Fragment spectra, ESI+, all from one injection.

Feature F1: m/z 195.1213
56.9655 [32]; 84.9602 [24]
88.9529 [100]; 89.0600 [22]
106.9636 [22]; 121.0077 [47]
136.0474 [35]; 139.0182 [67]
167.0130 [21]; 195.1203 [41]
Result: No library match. Formula: undetermined. Mass differences fit C3H9N to 136.0474. Small ions: 89.0600 C4H9O2+. Observed at 0.6 min.

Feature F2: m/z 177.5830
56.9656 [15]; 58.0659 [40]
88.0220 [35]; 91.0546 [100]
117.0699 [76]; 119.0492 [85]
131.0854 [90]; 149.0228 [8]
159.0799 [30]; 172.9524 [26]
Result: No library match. Formula: undetermined. Observed at 4.3 min.

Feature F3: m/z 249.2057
56.9656 [5]; 57.0706 [19] <C4H9+>
59.0499 [100] <C3H7O+>; 84.9598 [13]
182.9355 [5]; 184.9521 [6]
184.9695 [6]; 191.9419 [6]
200.9487 [5]; 202.9620 [16]
Result: Ion C13H29O4+, likely [M+H]+ of C13H28O4; structure open. Likely class: Organooxygen compounds. This scan alone may not settle the call. Confidence 0.92. Observed at 4.8 min.
Candidates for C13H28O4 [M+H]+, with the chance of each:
  2-[2-(2-butoxypropoxy)propoxy]propan-1-ol, CCCCOC(C)COC(C)COC(C)CO (0.05)
  3-[3-(3-butoxypropoxy)propoxy]propan-1-ol, CCCCOCCCOCCCOCCCO (0.05)
  not listed (0.90)

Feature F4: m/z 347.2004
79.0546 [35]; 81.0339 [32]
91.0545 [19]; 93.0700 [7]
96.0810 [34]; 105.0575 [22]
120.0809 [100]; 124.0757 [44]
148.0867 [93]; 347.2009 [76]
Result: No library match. Formula: undetermined. Small ions: 148.0867 C8H10N3+, 120.0809 C8H10N+, 96.0810 C6H10N+, 93.0700 C7H9+, 91.0545 C7H7+, 81.0339 C5H5O+, 79.0546 C6H7+. Observed at 5.4 min.

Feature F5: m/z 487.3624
91.0546 [15] <C7H7+>; 92.0578 [6]
93.0614 [1]; 105.0701 [2] <C8H9+>
106.0735 [2]; 133.1011 [28] <C10H13+>
134.1045 [18]; 135.1079 [3]
487.3600 [100] <C25H52NaO7+ precursor>
Result: Ion C25H52NaO7+, likely [M+Na]+ of C25H52O7; structure open. This ion alone may not settle the call. Confidence 0.70. Observed at 7.5 min.

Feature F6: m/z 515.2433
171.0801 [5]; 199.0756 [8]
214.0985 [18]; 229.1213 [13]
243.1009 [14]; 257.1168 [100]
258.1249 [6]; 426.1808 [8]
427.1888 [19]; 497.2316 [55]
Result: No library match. Ranked ion formulas (unconfirmed): C32H35O6+ (score 0.76, explains 85%); C25H40O9P+ (score 0.20, explains 88%). If C32H35O6+: fragment formulas: 497.2316 C32H33O5+, 427.1888 C28H27O4+, 257.1168 C16H17O3+, 243.1009 C15H15O3+, 229.1213 C15H17O2+, 199.0756 C13H11O2+, 171.0801 C12H11O+. Mass differences fit H2O to 497.2316. Observed at 8.6 min.

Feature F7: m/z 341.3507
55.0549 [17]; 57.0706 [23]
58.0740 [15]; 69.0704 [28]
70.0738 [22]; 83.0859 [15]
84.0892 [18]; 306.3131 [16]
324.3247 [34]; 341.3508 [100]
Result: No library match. Ranked ion formulas (unconfirmed): C21H45N2O+ (score 0.56, explains 53%). The first would be C21H44N2O as [M+H]+. If C21H45N2O+: fragment formulas: 324.3247 C21H42NO+, 83.0859 C6H11+, 69.0704 C5H9+, 57.0706 C4H9+, 55.0549 C4H7+. Mass differences fit NH3 to 324.3247, H2O + NH3 to 306.3131. Observed at 9.2 min.

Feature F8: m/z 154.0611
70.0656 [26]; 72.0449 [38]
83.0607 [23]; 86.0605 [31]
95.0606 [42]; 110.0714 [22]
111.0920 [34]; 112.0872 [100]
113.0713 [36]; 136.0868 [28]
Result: Tentative composition C6H8N3O2+. Observed at 9.6 min.

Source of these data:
Mass spectrometer: Q Exactive Plus
Preparation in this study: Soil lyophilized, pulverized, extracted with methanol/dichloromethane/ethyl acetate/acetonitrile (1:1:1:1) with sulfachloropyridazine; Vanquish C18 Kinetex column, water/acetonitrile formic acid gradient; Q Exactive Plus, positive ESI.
State: OK
Extract: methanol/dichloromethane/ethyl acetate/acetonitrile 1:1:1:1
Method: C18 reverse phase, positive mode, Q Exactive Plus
Setting: city: Norman
Material: backyard soil
Data set: Universtiy of Oklahoma USA soils 2019
